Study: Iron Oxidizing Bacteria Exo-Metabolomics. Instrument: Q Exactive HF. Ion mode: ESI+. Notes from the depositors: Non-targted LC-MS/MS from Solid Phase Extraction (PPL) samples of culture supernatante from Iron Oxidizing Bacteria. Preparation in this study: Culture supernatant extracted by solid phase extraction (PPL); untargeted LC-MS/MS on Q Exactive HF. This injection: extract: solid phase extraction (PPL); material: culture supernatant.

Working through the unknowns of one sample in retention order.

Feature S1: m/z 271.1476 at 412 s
271.147 31 C13H23N2O2S+ precursor
186.058 999 C8H12NO2S+
158.063 32
112.076 814 C6H10NO+
86.097 56 C5H12N+
69.071 134 C5H9+
Call: Likely formula C13H22N2O2S ([M+H]+, ion C13H23N2O2S+). Estimated probability 0.80.
Structure candidates for C13H22N2O2S [M+H]+, most likely first: 10% O=C(CSC(=O)N1CCCCC1)N1CCCCC1 (in silico); 90% not listed

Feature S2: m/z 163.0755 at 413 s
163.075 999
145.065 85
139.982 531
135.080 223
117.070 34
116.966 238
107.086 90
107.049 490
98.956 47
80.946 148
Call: Ion formula C10H11O2+; adduct and structure open.

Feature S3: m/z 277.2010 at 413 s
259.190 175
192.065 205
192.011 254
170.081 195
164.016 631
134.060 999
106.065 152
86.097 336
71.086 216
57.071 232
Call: Losses from the precursor: H2O to 259.190. Small ions: 134.060 C8H8NO+, 106.065 C7H8N+, 86.097 C5H12N+, 71.086 C5H11+. Often a marker: 86.097 (leucine or isoleucine immonium); isomers are possible. Formula: undetermined. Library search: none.

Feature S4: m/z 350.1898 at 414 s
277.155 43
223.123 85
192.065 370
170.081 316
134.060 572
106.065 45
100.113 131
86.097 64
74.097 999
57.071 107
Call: Small ions: 134.060 C8H8NO+, 100.113 C6H14N+, 86.097 C5H12N+, 74.097 C4H12N+. Formula: undetermined. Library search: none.

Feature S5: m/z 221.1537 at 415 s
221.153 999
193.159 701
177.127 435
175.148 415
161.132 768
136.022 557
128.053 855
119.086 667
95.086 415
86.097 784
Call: Losses from the precursor: CO to 193.159, CH2O2 to 175.148, C2H4O2 to 161.132. Small ions: 119.086 C9H11+, 95.086 C7H11+, 86.097 C5H12N+. Often a marker: 86.097 (leucine or isoleucine immonium); isomers are possible. Formula: undetermined. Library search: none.

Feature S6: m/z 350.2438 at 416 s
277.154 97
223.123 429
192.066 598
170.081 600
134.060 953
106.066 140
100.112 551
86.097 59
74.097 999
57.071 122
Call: Small ions: 134.060 C8H8NO+, 106.066 C7H8N+, 100.112 C6H14N+, 86.097 C5H12N+, 74.097 C4H12N+. Formula: undetermined. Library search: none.

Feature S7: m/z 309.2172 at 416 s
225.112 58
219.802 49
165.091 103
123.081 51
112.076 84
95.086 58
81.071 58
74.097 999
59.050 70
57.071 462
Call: Small ions: 123.081 C8H11O+, 112.076 C6H10NO+, 95.086 C7H11+, 81.071 C6H9+, 74.097 C4H12N+, 59.050 C3H7O+. Formula: undetermined. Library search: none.

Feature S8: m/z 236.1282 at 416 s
236.131 35 C13H18NO3+ precursor
218.063 80
190.069 85
123.044 511 C7H7O2+
112.076 999 C6H10NO+
88.022 38
72.045 45 C3H6NO+
69.071 292 C5H9+
Call: Likely formula C13H17NO3 ([M+H]+, ion C13H18NO3+). Estimated probability 0.86.
